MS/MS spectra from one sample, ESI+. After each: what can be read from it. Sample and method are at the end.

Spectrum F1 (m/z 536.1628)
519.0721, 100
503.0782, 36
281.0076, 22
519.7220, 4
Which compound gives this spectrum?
Likely siloxane background ion. A better scan would help confirm this. Elutes at 0.2 min.

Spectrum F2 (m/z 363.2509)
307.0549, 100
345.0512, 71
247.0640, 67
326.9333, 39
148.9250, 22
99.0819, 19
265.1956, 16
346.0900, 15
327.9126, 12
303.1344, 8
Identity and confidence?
Ion formula probably C22H35O4+. A better scan would help confirm this. Some main peaks are unassigned, so the spectrum may be mixed. Elutes at 0.3 min.

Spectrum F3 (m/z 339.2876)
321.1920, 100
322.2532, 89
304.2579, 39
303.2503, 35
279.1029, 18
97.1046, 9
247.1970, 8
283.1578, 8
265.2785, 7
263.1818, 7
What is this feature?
Ion formula C21H39O3+; adduct and structure open. A better scan would help confirm this. Some main peaks are unassigned, so the spectrum may be mixed. Elutes at 0.4 min.

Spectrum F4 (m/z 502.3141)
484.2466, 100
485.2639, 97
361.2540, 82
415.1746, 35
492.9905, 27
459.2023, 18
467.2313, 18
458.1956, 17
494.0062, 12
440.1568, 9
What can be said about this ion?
Ion formula probably C29H44NO6+. A better scan would help confirm this. Some main peaks are unassigned, so the spectrum may be mixed. Elutes at 0.4 min.

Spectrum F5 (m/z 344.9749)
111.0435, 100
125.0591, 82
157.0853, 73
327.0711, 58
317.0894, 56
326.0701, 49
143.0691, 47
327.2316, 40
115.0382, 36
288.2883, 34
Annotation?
Fragments with one fitting formula: 125.0591 C7H9O2+, 115.0382 C5H7O3+, 111.0435 C6H7O2+. Elutes at 0.4 min.

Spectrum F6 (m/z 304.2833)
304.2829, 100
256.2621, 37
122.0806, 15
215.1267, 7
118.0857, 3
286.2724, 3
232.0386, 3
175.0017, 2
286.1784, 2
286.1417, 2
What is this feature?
Tentatively N,N-bis(2-hydroxyethyl)tridecan-1-amine oxide, CCCCCCCCCCCCC[N+]([O-])(CCO)CCO or a related isomer (C17H37NO3, [M+H]+). Likely class: Organonitrogen compounds. Elutes at 0.4 min.
Peak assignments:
  118.0857 C5H12NO2+
  122.0806 C4H12NO3+
  256.2621 C16H34NO+ (CH4O2 lost)
  286.2724 C17H36NO2+ (H2O lost)
  304.2829 C17H38NO3+ (precursor)
Structure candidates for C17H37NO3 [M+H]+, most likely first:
  N,N-bis(2-hydroxyethyl)tridecan-1-amine oxide, CCCCCCCCCCCCC[N+]([O-])(CCO)CCO 66%
  CC(C)CCCCCCCCCC[N+]([O-])(CCO)CCO (in silico) 3%
  something else 31%

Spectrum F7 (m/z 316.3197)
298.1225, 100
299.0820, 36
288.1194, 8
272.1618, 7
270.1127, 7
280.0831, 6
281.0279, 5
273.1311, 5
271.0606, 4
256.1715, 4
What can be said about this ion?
Ion formula probably C19H42NO2+. Some main peaks are unassigned, so the spectrum may be mixed. Elutes at 0.5 min.

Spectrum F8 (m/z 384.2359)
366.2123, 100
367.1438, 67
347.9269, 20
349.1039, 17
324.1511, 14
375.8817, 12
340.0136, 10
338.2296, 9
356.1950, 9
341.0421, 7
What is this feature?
Ion formula probably C20H34NO6+. Some main peaks are unassigned, so the spectrum may be mixed. Elutes at 0.7 min.

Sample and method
Source: Homo sapiens
Mass spectrometer: LTQ Orbitrap Velos
Study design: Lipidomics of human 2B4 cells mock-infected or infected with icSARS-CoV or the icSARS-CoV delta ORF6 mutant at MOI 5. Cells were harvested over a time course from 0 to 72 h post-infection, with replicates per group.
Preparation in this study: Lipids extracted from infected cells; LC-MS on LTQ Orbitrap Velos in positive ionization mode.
Strain: 2B4
Treatment: icSARS-CoV delta ORF6 mutant infection
Method: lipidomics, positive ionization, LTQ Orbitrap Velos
Dose: MOI 5
Time: 0 h post-infection
Material: cells
Title: Lipidomics charactarization of SARS infected 2B4 cells positive ionization
Accession: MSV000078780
